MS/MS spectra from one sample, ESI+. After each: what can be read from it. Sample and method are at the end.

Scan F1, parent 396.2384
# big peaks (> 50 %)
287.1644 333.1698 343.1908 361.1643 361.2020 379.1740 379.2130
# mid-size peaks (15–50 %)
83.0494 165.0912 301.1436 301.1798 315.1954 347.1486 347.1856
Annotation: Likely formula C21H30O6 ([M+NH4]+, ion C21H34NO6+). Observed at 8.1 min.
Annotated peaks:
83.0494 = C5H7O+
165.0912 = C10H13O2+
287.1644 = C18H23O3+
301.1436 = C18H21O4+
301.1798 = C19H25O3+
315.1954 = C20H27O3+
333.1698 = C19H25O5+
343.1908 = C21H27O4+
347.1856 = C20H27O5+
361.2020 = C21H29O5+
379.2130 = C21H31O6+

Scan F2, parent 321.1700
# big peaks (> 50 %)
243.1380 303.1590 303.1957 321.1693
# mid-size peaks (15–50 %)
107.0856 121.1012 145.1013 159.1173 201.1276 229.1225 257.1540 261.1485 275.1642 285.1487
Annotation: Likely formula C18H24O5 ([M+H]+, ion C18H25O5+). Observed at 8.2 min.
Annotated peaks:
107.0856 = C8H11+
159.1173 = C12H15+
201.1276 = C14H17O+
229.1225 = C15H17O2+
243.1380 = C16H19O2+
257.1540 = C17H21O2+
261.1485 = C16H21O3+
275.1642 = C17H23O3+
285.1487 = C18H21O3+
303.1590 = C18H23O4+
321.1693 = precursor

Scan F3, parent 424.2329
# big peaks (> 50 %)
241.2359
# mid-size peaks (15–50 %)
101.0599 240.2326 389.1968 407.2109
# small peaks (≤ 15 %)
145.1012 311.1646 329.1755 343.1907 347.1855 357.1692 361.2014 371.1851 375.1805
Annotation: Ion formula C22H34NO7+; adduct and structure open. Class: Prenol lipids. Observed at 8.2 min.
Annotated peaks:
101.0599 = C5H9O2+
240.2326 = C15H30NO+
311.1646 = C20H23O3+
329.1755 = C20H25O4+
343.1907 = C21H27O4+
347.1855 = C20H27O5+
357.1692 = C21H25O5+
361.2014 = C21H29O5+
371.1851 = C22H27O5+
375.1805 = C21H27O6+
389.1968 = C22H29O6+

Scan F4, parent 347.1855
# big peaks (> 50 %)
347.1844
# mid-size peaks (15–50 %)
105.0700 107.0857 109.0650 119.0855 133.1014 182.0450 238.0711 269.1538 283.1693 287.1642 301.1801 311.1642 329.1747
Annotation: Ion formula C20H27O5+; adduct and structure open. Observed at 8.3 min.
Annotated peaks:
105.0700 = C8H9+
107.0857 = C8H11+
109.0650 = C7H9O+
119.0855 = C9H11+
269.1538 = C18H21O2+
283.1693 = C19H23O2+
287.1642 = C18H23O3+
301.1801 = C19H25O3+
311.1642 = C20H23O3+
329.1747 = C20H25O4+
347.1844 = precursor

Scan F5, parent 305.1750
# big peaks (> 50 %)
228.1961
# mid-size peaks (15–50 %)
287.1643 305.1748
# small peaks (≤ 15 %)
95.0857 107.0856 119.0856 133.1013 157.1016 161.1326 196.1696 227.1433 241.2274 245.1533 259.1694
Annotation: Ion formula C18H25O4+; adduct and structure open. Some main peaks are unassigned, so the spectrum may be mixed. Observed at 8.4 min.

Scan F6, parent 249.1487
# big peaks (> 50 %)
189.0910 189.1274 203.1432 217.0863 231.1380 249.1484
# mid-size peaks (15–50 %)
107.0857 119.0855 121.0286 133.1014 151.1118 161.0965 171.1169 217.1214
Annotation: Likely formula C15H20O3 ([M+H]+, ion C15H21O3+). Observed at 8.6 min.
Annotated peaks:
107.0857 = C8H11+
119.0855 = C9H11+
121.0286 = C7H5O2+
151.1118 = C10H15O+
161.0965 = C11H13O+
171.1169 = C13H15+
189.0910 = C12H13O2+
189.1274 = C13H17O+
203.1432 = C14H19O+
231.1380 = C15H19O2+
249.1484 = precursor

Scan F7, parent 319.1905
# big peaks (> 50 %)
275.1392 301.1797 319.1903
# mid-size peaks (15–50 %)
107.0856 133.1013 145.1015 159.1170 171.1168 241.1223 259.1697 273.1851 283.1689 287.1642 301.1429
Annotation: Ion formula C19H27O4+; adduct and structure open. Observed at 8.6 min.
Annotated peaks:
107.0856 = C8H11+
159.1170 = C12H15+
171.1168 = C13H15+
241.1223 = C16H17O2+
259.1697 = C17H23O2+
273.1851 = C18H25O2+
283.1689 = C19H23O2+
287.1642 = C18H23O3+
301.1797 = C19H25O3+
319.1903 = precursor

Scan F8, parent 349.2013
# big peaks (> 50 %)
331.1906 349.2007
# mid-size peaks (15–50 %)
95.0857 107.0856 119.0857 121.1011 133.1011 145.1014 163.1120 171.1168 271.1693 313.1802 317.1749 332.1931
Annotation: Likely formula C20H28O5 ([M+H]+, ion C20H29O5+). Observed at 8.9 min.
Annotated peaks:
95.0857 = C7H11+
107.0856 = C8H11+
119.0857 = C9H11+
163.1120 = C11H15O+
171.1168 = C13H15+
271.1693 = C18H23O2+
313.1802 = C20H25O3+
317.1749 = C19H25O4+
331.1906 = C20H27O4+
349.2007 = precursor

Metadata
Source given for the study: Ocean Environmental Samples
Mass spectrometer: Q Exactive
Run details: method: Q Exactive
Study: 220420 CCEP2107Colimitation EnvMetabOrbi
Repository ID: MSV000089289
